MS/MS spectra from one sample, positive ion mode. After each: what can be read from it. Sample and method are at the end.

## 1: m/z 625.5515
Major (above 10% of base peak) at m/z 90.0550 [C3H8NO2+] 340.2847 [C20H38NO3+] 358.2956 [C20H40NO4+].
Minor (below 10%) at m/z 81.0702 [C6H9+] 83.0857 93.0702 95.0857 [C7H11+] 97.0649 97.1013 [C7H13+] 109.1012 111.1170 121.1011 [C9H13+] 123.1170 135.1168 [C10H15+] 137.1323 149.1330 [C11H17+] 233.2266 [C17H29+] 251.2352 280.2633 308.2607 326.2691.
Call: Likely formula C37H69NO5 ([M+NH4]+, ion C37H73N2O5+). (p = 0.82). RT 11.5 min.
Candidates for C37H69NO5 [M+NH4]+, with the chance of each: COC(=O)CNC(=O)CC(CCCCCCCCCCCC(C)C)OC(=O)CCC=CCCCCCCCCCC(C)C (in silico), p=17% | other, p=83%

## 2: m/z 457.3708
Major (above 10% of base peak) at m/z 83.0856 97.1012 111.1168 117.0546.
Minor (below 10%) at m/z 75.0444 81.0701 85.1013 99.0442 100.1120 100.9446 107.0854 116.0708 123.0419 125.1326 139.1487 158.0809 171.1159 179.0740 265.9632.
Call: Ranked ion formulas (unconfirmed): C27H53O3S+ 0.58. Top candidate: [M+H]+ of C27H52O3S. Under C27H53O3S+: main product ions: 179.0740 C7H15O3S+, 125.1326 C9H17+, 117.0546 C5H9O3+, 111.1168 C8H15+, 99.0442 C5H7O2+, 97.1012 C7H13+, 85.1013 C6H13+, 83.0856 C6H11+, 75.0444 C3H7O2+. RT 10.2 min.

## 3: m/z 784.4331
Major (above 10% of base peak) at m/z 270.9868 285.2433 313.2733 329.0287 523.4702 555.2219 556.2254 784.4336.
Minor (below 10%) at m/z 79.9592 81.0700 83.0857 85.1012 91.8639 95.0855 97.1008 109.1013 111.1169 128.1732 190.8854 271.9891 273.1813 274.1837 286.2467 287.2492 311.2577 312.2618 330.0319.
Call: By mass alone: 111.1169 C8H15+, 109.1013 C8H13+, 97.1008 C7H13+, 95.0855 C7H11+, 85.1012 C6H13+, 83.0857 C6H11+, 81.0700 C6H9+. RT 12.6 min.

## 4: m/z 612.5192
Major (above 10% of base peak) at m/z 90.0550 [C3H8NO2+] 326.2693 [C19H36NO3+] 340.2846 [C20H38NO3+].
Minor (below 10%) at m/z 81.0701 [C6H9+] 83.0858 [C6H11+] 86.0682 87.0441 89.0594 95.0856 [C7H11+] 97.0649 [C6H9O+] 97.1012 [C7H13+] 102.8744 107.0854 109.1010 [C8H13+] 121.1013 [C9H13+] 126.9897 149.1335 158.2084 190.9525 233.2272 237.2211 [C16H29O+] 254.1907 266.2469 280.2656 344.2809 358.2954 439.7836.
Call: Best ion formula, uncertain: C36H70NO6+. (p = 0.82). RT 11.3 min.

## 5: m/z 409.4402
Major (above 10% of base peak) at m/z 83.0857 [C6H11+] 85.0762 85.1011 [C6H13+] 95.0854 [C7H11+] 97.1013 [C7H13+] 109.1010 [C8H13+] 111.1168 [C8H15+] 123.1167 [C9H15+] 125.1325 [C9H17+] 368.3895.
Minor (below 10%) at m/z 81.0700 [C6H9+] 85.0652 [C5H9O+] 89.0597 97.0650 99.0804 [C6H11O+] 107.0858 113.0593 121.1007 139.1479 [C10H19+] 149.0241 149.1328 150.0271 279.0938.
Call: Likely formula C28H56O ([M+H]+, ion C28H57O+). (p = 0.91). RT 11.0 min.

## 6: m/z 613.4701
Major (above 10% of base peak) at m/z 81.0700 [C6H9+] 90.0549 [C3H8NO2+] 95.0855 [C7H11+] 109.1013 [C8H13+] 115.0866 [C5H11N2O+] 123.1165 [C9H15+] 260.2375 [C18H30N+] 306.2784 [C20H36NO+] 470.4357 [C32H56NO+] 488.4466 [C32H58NO2+].
Minor (below 10%) at m/z 79.0546 [C6H7+] 83.0857 [C6H11+] 84.8761 85.1009 93.0700 [C7H9+] 96.0809 [C6H10N+] 105.0698 [C8H9+] 107.0857 [C8H11+] 117.0704 118.1433 119.0856 121.1012 [C9H13+] 126.0319 129.0702 131.0858 [C10H11+] 135.1174 159.1169 [C12H15+] 203.1781 243.2112 [C18H27+] 252.2316 [C16H30NO+] 302.3341.
Call: Best ion formula, uncertain: C34H66N2O5P+. Another ion of the same compound would help confirm this. (p = 0.79). RT 10.8 min.

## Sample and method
Source given for the study: environmental samples
Instrument: Q Exactive
Study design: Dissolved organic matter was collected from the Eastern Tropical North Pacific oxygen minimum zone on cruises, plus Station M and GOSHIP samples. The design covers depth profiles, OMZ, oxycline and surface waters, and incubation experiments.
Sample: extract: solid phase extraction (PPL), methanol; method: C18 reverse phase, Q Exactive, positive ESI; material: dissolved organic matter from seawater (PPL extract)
Data set: Lab ETNP 2017 and 2018
MassIVE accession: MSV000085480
